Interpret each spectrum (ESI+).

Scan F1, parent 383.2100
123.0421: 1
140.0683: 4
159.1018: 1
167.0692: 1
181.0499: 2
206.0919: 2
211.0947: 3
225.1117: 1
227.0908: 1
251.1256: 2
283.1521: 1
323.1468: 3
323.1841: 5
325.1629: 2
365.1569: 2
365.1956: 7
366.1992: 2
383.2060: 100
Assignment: Formula: undetermined. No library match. Retention 2.0 min.

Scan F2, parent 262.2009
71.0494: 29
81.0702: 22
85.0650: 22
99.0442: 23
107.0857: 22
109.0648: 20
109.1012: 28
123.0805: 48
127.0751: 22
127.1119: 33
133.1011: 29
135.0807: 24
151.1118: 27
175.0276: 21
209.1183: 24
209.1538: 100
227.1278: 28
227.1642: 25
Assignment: C13H28NO4+; most likely C13H24O4 as [M+NH4]+. No structure assigned. Retention 2.0 min.
Annotated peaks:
227.1642 = C13H23O3+ (loss of H2O + NH3)
209.1538 = C13H21O2+ (loss of 2 H2O + NH3)
151.1118 = C10H15O+ (loss of C3H13NO3)
135.0807 = C9H11O+ (loss of C4H17NO3)
133.1011 = C10H13+ (loss of C3H15NO4)
127.1119 = C8H15O+ (loss of C5H13NO3)
127.0751 = C7H11O2+ (loss of C6H17NO2)
123.0805 = C8H11O+ (loss of C5H17NO3)
109.1012 = C8H13+ (loss of C5H15NO4)
109.0648 = C7H9O+ (loss of C6H19NO3)
107.0857 = C8H11+ (loss of C5H17NO4)
99.0442 = C5H7O2+ (loss of C8H21NO2)
85.0650 = C5H9O+ (loss of C8H19NO3)
81.0702 = C6H9+ (loss of C7H19NO4)
71.0494 = C4H7O+ (loss of C9H21NO3)

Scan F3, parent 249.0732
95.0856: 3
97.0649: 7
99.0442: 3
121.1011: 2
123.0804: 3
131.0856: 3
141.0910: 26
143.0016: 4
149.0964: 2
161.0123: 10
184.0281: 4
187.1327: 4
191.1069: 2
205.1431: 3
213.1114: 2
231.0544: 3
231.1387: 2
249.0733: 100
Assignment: C11H14NaO5+; most likely C11H14O5 as [M+Na]+. No structure assigned. A better scan would help confirm this. Retention 2.0 min.
Annotated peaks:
249.0733 = C11H14NaO5+ precursor
141.0910 = C8H13O2+ (loss of C3HNaO3)
131.0856 = C10H11+ (loss of CH3NaO5)
123.0804 = C8H11O+ (loss of C3H3NaO4)
121.1011 = C9H13+ (loss of C2HNaO5)
99.0442 = C5H7O2+ (loss of C6H7NaO3)
97.0649 = C6H9O+ (loss of C5H5NaO4)
95.0856 = C7H11+ (loss of C4H3NaO5)

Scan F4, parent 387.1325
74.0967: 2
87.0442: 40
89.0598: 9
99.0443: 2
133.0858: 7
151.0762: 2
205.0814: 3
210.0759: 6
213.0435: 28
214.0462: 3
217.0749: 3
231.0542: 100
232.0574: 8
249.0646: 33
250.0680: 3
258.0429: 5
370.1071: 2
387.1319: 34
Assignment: Fragments with one fitting formula: 89.0598 C4H9O2+, 87.0442 C4H7O2+. Tentative formulas, best first: C15H23N4O6S+, score 0.40; C18H19N4O6+, score 0.09. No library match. Retention 2.0 min.

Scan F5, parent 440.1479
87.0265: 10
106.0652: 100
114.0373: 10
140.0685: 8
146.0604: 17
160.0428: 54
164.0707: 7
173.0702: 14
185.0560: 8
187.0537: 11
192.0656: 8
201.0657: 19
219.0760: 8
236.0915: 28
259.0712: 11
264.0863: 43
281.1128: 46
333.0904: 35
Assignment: C19H26N3O7S+; most likely C19H25N3O7S as [M+H]+. No structure assigned. Retention 2.1 min.
Annotated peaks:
333.0904 = C16H17N2O4S+ (loss of C3H9NO3)
264.0863 = C13H14NO5+ (loss of C6H12N2O2S)
259.0712 = C13H11N2O4+ (loss of C6H15NO3S)
236.0915 = C12H14NO4+
219.0760 = C11H11N2O3+
201.0657 = C11H9N2O2+
192.0656 = C10H10NO3+
185.0560 = C7H9N2O4+
173.0702 = C10H9N2O+
164.0707 = C9H10NO2+
160.0428 = C6H10NO2S+
146.0604 = C9H8NO+
114.0373 = C5H8NS+
106.0652 = C7H8N+
87.0265 = C4H7S+

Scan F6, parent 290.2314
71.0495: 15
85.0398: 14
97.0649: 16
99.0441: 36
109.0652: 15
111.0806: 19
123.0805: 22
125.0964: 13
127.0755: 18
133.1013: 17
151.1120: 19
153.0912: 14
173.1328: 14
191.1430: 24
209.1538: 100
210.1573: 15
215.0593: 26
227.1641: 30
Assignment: C15H32NO4+; most likely C15H28O4 as [M+NH4]+. No structure assigned. Retention 2.1 min.
Annotated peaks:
227.1641 = C13H23O3+ (loss of C2H9NO)
209.1538 = C13H21O2+ (loss of C2H11NO2)
191.1430 = C13H19O+ (loss of C2H13NO3)
173.1328 = C13H17+ (loss of C2H15NO4)
153.0912 = C9H13O2+ (loss of C6H19NO2)
151.1120 = C10H15O+ (loss of C5H17NO3)
133.1013 = C10H13+ (loss of C5H19NO4)
127.0755 = C7H11O2+ (loss of C8H21NO2)
125.0964 = C8H13O+ (loss of C7H19NO3)
123.0805 = C8H11O+ (loss of C7H21NO3)
111.0806 = C7H11O+ (loss of C8H21NO3)
109.0652 = C7H9O+ (loss of C8H23NO3)
99.0441 = C5H7O2+ (loss of C10H25NO2)
97.0649 = C6H9O+ (loss of C9H23NO3)
71.0495 = C4H7O+

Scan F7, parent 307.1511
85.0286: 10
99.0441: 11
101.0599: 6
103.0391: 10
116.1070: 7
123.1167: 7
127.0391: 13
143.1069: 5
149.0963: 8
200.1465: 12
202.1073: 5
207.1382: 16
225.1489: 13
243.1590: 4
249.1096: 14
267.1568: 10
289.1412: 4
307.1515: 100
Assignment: C15H24NaO5+; most likely C15H24O5 as [M+Na]+. No structure assigned. Retention 2.1 min.
Ranked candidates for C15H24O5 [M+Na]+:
0.08 Dihydroartemisinin, CC1CCC2C(C)C(O)OC3OC4(C)CCC1C32OO4
0.04 CC(C=O)C1CCC(C)C2CCC(C)(O)OOC12C=O
0.88 not listed
Annotated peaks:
307.1515 = C15H24NaO5+ precursor
289.1412 = C15H22NaO4+ (loss of H2O)
249.1096 = C12H18NaO4+ (loss of C3H6O)
243.1590 = C13H23O4+ (loss of C2HNaO)
225.1489 = C13H21O3+ (loss of C2H3NaO2)
207.1382 = C13H19O2+ (loss of C2H5NaO3)
149.0963 = C10H13O+ (loss of C5H11NaO4)
143.1069 = C8H15O2+ (loss of C7H9NaO3)
127.0391 = C6H7O3+ (loss of C9H17NaO2)
123.1167 = C9H15+ (loss of C6H9NaO5)
103.0391 = C4H7O3+
101.0599 = C5H9O2+
99.0441 = C5H7O2+
85.0286 = C4H5O2+

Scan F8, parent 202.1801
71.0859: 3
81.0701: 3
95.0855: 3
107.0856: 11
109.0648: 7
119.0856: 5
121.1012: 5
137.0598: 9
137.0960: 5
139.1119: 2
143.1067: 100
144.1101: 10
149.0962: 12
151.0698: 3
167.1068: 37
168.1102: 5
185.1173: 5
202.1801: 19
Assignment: [M]+ of C11H24NO2, probably Hexanoylcholine, CCCCCC(=O)OCC[N+](C)(C)C. Likely class: Organonitrogen compounds. Retention 2.1 min.
Ranked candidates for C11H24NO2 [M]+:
0.70 Hexanoylcholine, CCCCCC(=O)OCC[N+](C)(C)C
0.30 not listed
Annotated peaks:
202.1801 = C11H24NO2+ precursor
143.1067 = C8H15O2+ (loss of C3H9N)
121.1012 = C9H13+ (loss of C2H11NO2)
109.0648 = C7H9O+ (loss of C4H15NO)
107.0856 = C8H11+ (loss of C3H13NO2)

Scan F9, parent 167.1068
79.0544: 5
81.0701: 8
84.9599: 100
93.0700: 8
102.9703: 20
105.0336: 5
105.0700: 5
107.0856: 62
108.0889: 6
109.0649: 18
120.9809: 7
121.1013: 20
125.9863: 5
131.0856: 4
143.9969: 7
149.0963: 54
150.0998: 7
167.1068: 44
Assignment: Composition C10H15O2+; not identified further. Retention 2.1 min.
Annotated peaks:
167.1068 = C10H15O2+ precursor
149.0963 = C10H13O+ (loss of H2O)
131.0856 = C10H11+ (loss of 2 H2O)
121.1013 = C9H13+ (loss of CH2O2)
109.0649 = C7H9O+ (loss of C3H6O)
107.0856 = C8H11+ (loss of C2H4O2)
105.0700 = C8H9+ (loss of C2H6O2)
105.0336 = C7H5O+ (loss of C3H10O)
93.0700 = C7H9+ (loss of C3H6O2)
81.0701 = C6H9+ (loss of C4H6O2)
79.0544 = C6H7+ (loss of C4H8O2)

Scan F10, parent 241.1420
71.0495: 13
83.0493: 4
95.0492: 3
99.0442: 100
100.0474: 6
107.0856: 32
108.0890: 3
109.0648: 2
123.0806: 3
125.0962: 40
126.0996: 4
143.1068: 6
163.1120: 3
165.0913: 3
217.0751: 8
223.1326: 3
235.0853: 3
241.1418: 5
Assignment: C13H21O4+; most likely C13H20O4 as [M+H]+. No structure assigned. Retention 2.1 min.
Ranked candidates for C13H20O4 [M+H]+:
0.13 6,6-dimethylundecane-2,5,7,10-tetrone, CC(=O)CCC(=O)C(C)(C)C(=O)CCC(C)=O (in silico)
0.08 tridecane-2,5,9,12-tetrone, CC(=O)CCC(=O)CCCC(=O)CCC(C)=O
0.03 CC12CCC3(OO1)C(C)(C)CCC(=O)C3(C)O2
0.76 not listed
Annotated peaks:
241.1418 = C13H21O4+ precursor
143.1068 = C8H15O2+ (loss of C5H6O2)
125.0962 = C8H13O+ (loss of C5H8O3)
107.0856 = C8H11+ (loss of C5H10O4)
99.0442 = C5H7O2+ (loss of C8H14O2)
71.0495 = C4H7O+ (loss of C9H14O3)

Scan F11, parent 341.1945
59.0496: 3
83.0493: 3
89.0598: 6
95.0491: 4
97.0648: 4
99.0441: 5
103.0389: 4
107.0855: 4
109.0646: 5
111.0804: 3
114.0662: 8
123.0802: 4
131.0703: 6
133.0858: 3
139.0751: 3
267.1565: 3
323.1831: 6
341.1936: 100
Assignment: Composition C18H29O6+; not identified further. A better scan would help confirm this. Retention 2.1 min.
Annotated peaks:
341.1936 = C18H29O6+ precursor
323.1831 = C18H27O5+ (loss of H2O)
139.0751 = C8H11O2+
133.0858 = C6H13O3+
131.0703 = C6H11O3+
123.0802 = C8H11O+
111.0804 = C7H11O+
109.0646 = C7H9O+
107.0855 = C8H11+
103.0389 = C4H7O3+
99.0441 = C5H7O2+
97.0648 = C6H9O+
95.0491 = C6H7O+
89.0598 = C4H9O2+
83.0493 = C5H7O+
59.0496 = C3H7O+

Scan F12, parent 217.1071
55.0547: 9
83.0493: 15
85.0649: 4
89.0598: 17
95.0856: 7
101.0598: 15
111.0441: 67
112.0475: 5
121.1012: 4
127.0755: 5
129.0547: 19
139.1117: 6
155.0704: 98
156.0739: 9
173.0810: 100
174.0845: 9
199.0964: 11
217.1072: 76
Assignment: Tentatively Lactone G (AA-DEG), O=C1CCCCC(=O)OCCOCCO1 (C10H16O5, [M+H]+). Retention 2.1 min.
Ranked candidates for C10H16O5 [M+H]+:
0.62 Lactone G (AA-DEG), O=C1CCCCC(=O)OCCOCCO1
0.38 not listed
Annotated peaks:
217.1072 = C10H17O5+ precursor
199.0964 = C10H15O4+ (loss of H2O)
173.0810 = C8H13O4+ (loss of C2H4O)
155.0704 = C8H11O3+ (loss of C2H6O2)
139.1117 = C9H15O+ (loss of CH2O4)
129.0547 = C6H9O3+ (loss of C4H8O2)
127.0755 = C7H11O2+ (loss of C3H6O3)
111.0441 = C6H7O2+ (loss of C4H10O3)
101.0598 = C5H9O2+ (loss of C5H8O3)
95.0856 = C7H11+ (loss of C3H6O5)
89.0598 = C4H9O2+ (loss of C6H8O3)
83.0493 = C5H7O+ (loss of C5H10O4)
55.0547 = C4H7+ (loss of C6H10O5)

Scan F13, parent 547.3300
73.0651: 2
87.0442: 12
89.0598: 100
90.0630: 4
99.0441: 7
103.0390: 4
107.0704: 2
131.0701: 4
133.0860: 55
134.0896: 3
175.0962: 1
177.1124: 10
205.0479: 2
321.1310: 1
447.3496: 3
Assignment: [M+H]+ of C24H50O13, probably dodecaethylene glycol, OCCOCCOCCOCCOCCOCCOCCOCCOCCOCCOCCOCCO. Likely class: Organooxygen compounds. Retention 2.1 min.
Ranked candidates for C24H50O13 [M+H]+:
0.84 dodecaethylene glycol, OCCOCCOCCOCCOCCOCCOCCOCCOCCOCCOCCOCCO
0.16 not listed
Annotated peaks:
177.1124 = C8H17O4+
133.0860 = C6H13O3+
103.0390 = C4H7O3+
99.0441 = C5H7O2+
89.0598 = C4H9O2+
87.0442 = C4H7O2+

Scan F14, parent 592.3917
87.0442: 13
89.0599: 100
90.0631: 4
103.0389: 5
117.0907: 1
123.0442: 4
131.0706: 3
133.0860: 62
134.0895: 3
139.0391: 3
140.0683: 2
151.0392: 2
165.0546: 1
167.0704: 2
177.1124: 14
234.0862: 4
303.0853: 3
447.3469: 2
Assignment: C26H58NO13+; most likely C26H54O13 as [M+NH4]+. No structure assigned. Likely class: Organooxygen compounds. Retention 2.1 min.
Ranked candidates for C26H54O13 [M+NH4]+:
0.43 CCOCCOCCOCCOCCOCCOCCOCCOCCOCCOCCOCCOCCO
0.05 OCCOCCOCCOCCOCCOCCCCOCCOCCOCCOCCOCCOCCO
0.52 not listed
Annotated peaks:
177.1124 = C8H17O4+
133.0860 = C6H13O3+
103.0389 = C4H7O3+
89.0599 = C4H9O2+
87.0442 = C4H7O2+

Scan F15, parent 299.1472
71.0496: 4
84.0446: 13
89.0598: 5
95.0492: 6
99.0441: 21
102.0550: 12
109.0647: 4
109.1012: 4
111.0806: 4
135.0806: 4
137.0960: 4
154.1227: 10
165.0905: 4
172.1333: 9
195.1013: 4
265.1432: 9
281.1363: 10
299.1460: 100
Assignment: Losses from the precursor: H2O to 281.1363, C6H10O5 to 137.0960. Fragments with one fitting formula: 109.1012 C8H13+, 102.0550 C4H8NO2+, 89.0598 C4H9O2+, 84.0446 C4H6NO+. Tentative formulas, best first: C14H20N4NaO2+, score 0.10. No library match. Retention 2.1 min.

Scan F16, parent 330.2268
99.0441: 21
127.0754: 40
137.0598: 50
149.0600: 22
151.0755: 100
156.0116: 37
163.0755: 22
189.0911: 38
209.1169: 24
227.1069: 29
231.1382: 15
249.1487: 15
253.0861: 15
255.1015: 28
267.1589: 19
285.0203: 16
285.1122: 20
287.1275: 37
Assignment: C17H32NO5+; most likely C17H28O5 as [M+NH4]+. No structure assigned. Retention 2.1 min.
Annotated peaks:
267.1589 = C15H23O4+ (loss of C2H9NO)
249.1487 = C15H21O3+ (loss of C2H11NO2)
231.1382 = C15H19O2+ (loss of C2H13NO3)
163.0755 = C10H11O2+ (loss of C7H21NO3)
151.0755 = C9H11O2+ (loss of C8H21NO3)
149.0600 = C9H9O2+ (loss of C8H23NO3)
137.0598 = C8H9O2+ (loss of C9H23NO3)
127.0754 = C7H11O2+
99.0441 = C5H7O2+

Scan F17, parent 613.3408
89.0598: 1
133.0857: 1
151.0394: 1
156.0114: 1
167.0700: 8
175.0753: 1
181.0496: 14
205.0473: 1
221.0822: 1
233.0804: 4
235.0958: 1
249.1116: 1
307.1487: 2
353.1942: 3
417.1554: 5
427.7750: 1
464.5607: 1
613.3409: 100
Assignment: Tentatively HO-PEG13-OH, OCCOCCOCCOCCOCCOCCOCCOCCOCCOCCOCCOCCOCCO (C26H54O14, [M+Na]+). Another ion of the same compound would help confirm this. Retention 2.1 min.
Annotated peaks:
613.3409 = C26H54NaO14+ precursor
233.0804 = C13H13O4+
221.0822 = C12H13O4+
181.0496 = C9H9O4+
175.0753 = C11H11O2+
167.0700 = C9H11O3+
151.0394 = C8H7O3+
133.0857 = C6H13O3+
89.0598 = C4H9O2+

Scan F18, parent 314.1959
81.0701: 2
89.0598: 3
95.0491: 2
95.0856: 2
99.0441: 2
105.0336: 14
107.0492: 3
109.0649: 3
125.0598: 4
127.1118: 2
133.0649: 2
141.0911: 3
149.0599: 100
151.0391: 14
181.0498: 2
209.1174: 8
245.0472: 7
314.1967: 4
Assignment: Ion formula probably C16H28NO5+. Retention 2.1 min.
Ranked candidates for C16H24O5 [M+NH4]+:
0.08 2-[2-(2-propan-2-yloxyethoxy)ethoxy]ethyl benzoate, CC(C)OCCOCCOCCOC(=O)c1ccccc1
0.03 2-[2-(2-propoxyethoxy)ethoxy]ethyl benzoate, CCCOCCOCCOCCOC(=O)c1ccccc1 (in silico)
0.89 not listed
Annotated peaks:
314.1967 = C16H28NO5+ precursor
209.1174 = C12H17O3+ (loss of C4H11NO2)
151.0391 = C8H7O3+ (loss of C8H21NO2)
149.0599 = C9H9O2+ (loss of C7H19NO3)
105.0336 = C7H5O+

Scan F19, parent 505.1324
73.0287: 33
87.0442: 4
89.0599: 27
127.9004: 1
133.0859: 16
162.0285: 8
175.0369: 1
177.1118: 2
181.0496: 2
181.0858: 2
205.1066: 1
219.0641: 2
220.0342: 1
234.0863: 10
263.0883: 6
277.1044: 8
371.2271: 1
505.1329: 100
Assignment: Tentatively 4-Hydroxy-2-methoxyphenol 1-O-(6-O-syringoyl)glucoside, COc1cc(O)ccc1OC1OC(COC(=O)c2cc(OC)c(O)c(OC)c2)C(O)C(O)C1O or a related isomer (C22H26O12, [M+Na]+). Retention 2.1 min.
Ranked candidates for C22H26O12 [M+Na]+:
0.18 4-Hydroxy-2-methoxyphenol 1-O-(6-O-syringoyl)glucoside, COc1cc(O)ccc1OC1OC(COC(=O)c2cc(OC)c(O)c(OC)c2)C(O)C(O)C1O
0.12 COc1cc(OC2OC(COC(=O)c3cc(OC)c(O)c(OC)c3)C(O)C(O)C2O)ccc1O
0.70 not listed
Annotated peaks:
505.1329 = C22H26NaO12+ precursor
277.1044 = C13H18NaO5+
263.0883 = C12H16NaO5+
234.0863 = C11H15NaO4+•
205.1066 = C9H17O5+
181.0858 = C10H13O3+
181.0496 = C9H9O4+
177.1118 = C8H17O4+
162.0285 = C7H7NaO3+•
133.0859 = C6H13O3+
89.0599 = C4H9O2+
87.0442 = C4H7O2+
73.0287 = C3H5O2+

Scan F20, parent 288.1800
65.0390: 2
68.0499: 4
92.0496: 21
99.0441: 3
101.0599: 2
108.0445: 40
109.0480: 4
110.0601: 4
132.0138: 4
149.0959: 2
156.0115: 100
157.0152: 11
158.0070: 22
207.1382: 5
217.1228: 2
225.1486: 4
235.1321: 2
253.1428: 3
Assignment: Ion formula probably C14H26NO5+. A better scan would help confirm this. Retention 2.1 min.

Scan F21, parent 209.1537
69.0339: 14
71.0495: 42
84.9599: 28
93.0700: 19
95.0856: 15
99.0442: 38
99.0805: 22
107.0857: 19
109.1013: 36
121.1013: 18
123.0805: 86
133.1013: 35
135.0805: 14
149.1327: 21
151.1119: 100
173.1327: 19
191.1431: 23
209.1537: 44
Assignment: C13H21O2+; most likely C13H20O2 as [M+H]+. No structure assigned. Retention 2.2 min.
Ranked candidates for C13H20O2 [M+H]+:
0.06 CC(=O)C=CC12OC1(C)CCCC2(C)C
0.06 3,5,5-trimethyl-4-(3-oxobutyl)cyclohex-2-en-1-one, CC(=O)CCC1C(C)=CC(=O)CC1(C)C
0.88 not listed
Annotated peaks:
209.1537 = C13H21O2+ precursor
191.1431 = C13H19O+ (loss of H2O)
173.1327 = C13H17+ (loss of 2 H2O)
151.1119 = C10H15O+ (loss of C3H6O)
149.1327 = C11H17+ (loss of C2H4O2)
135.0805 = C9H11O+ (loss of C4H10O)
133.1013 = C10H13+ (loss of C3H8O2)
123.0805 = C8H11O+ (loss of C5H10O)
121.1013 = C9H13+ (loss of C4H8O2)
109.1013 = C8H13+ (loss of C5H8O2)
107.0857 = C8H11+ (loss of C5H10O2)
99.0805 = C6H11O+ (loss of C7H10O)
99.0442 = C5H7O2+ (loss of C8H14)
95.0856 = C7H11+ (loss of C6H10O2)
93.0700 = C7H9+ (loss of C6H12O2)
71.0495 = C4H7O+ (loss of C9H14O)
69.0339 = C4H5O+ (loss of C9H16O)

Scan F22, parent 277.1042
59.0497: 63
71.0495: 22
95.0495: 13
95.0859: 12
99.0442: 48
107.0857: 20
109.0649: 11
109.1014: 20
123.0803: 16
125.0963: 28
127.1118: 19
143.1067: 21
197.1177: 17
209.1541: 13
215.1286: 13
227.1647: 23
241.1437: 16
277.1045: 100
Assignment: Ion formula probably C13H18NaO5+. Another ion of the same compound would help confirm this. Retention 2.2 min.
Annotated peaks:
277.1045 = C13H18NaO5+ precursor
197.1177 = C11H17O3+ (loss of C2HNaO2)
143.1067 = C8H15O2+ (loss of C5H3NaO3)
127.1118 = C8H15O+ (loss of C5H3NaO4)
125.0963 = C8H13O+ (loss of C5H5NaO4)
123.0803 = C8H11O+ (loss of C5H7NaO4)
109.1014 = C8H13+ (loss of C5H5NaO5)
109.0649 = C7H9O+ (loss of C6H9NaO4)
107.0857 = C8H11+ (loss of C5H7NaO5)
99.0442 = C5H7O2+ (loss of C8H11NaO3)
95.0859 = C7H11+ (loss of C6H7NaO5)
95.0495 = C6H7O+ (loss of C7H11NaO4)
71.0495 = C4H7O+
59.0497 = C3H7O+

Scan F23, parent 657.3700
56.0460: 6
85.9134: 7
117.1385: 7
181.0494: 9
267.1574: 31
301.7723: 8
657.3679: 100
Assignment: [M+Na]+ of C28H58O15, probably HO-PEG14-OH, OCCOCCOCCOCCOCCOCCOCCOCCOCCOCCOCCOCCOCCOCCO. A better scan would help confirm this. Retention 2.2 min.
Ranked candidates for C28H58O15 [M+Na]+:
0.72 HO-PEG14-OH, OCCOCCOCCOCCOCCOCCOCCOCCOCCOCCOCCOCCOCCOCCO
0.28 not listed
Annotated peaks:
657.3679 = C28H58NaO15+ precursor
181.0494 = C9H9O4+

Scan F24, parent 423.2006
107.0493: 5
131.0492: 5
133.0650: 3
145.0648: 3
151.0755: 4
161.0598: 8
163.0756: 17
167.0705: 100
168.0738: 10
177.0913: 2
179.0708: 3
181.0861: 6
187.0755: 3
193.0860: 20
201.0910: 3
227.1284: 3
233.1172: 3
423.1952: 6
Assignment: Tentatively 5,5'-Dimethoxysecoisolariciresinol, COc1cc(CC(CO)C(CO)Cc2cc(OC)c(O)c(OC)c2)cc(OC)c1O (C22H30O8, [M+H]+). Likely class: Dibenzylbutane lignans. Retention 2.2 min.
Ranked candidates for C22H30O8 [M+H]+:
0.56 5,5'-Dimethoxysecoisolariciresinol, COc1cc(CC(CO)C(CO)Cc2cc(OC)c(O)c(OC)c2)cc(OC)c1O
0.04 COc1cc(CC(O)C(O)CC(O)CCc2cc(OC)c(O)c(OC)c2)ccc1O
0.40 not listed
Annotated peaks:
193.0860 = C11H13O3+
181.0861 = C10H13O3+
167.0705 = C9H11O3+
163.0756 = C10H11O2+
161.0598 = C10H9O2+
131.0492 = C9H7O+
107.0493 = C7H7O+

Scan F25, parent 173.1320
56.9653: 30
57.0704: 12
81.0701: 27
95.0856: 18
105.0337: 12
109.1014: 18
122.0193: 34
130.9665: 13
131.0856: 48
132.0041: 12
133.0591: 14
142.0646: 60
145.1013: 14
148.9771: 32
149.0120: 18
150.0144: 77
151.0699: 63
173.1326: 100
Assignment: Composition C13H17+; not identified further. A better scan would help confirm this. Some main peaks are unassigned, so the spectrum may be mixed. Retention 2.2 min.

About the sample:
Species: Homo sapiens
Acquired on: Q Exactive
Time: day 2
Material: oral cavity swab
Method: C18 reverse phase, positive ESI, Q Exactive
Extract: ethanol-water (9:1)
Tags: SEED, untargeted metabolomics, fecal
Accession: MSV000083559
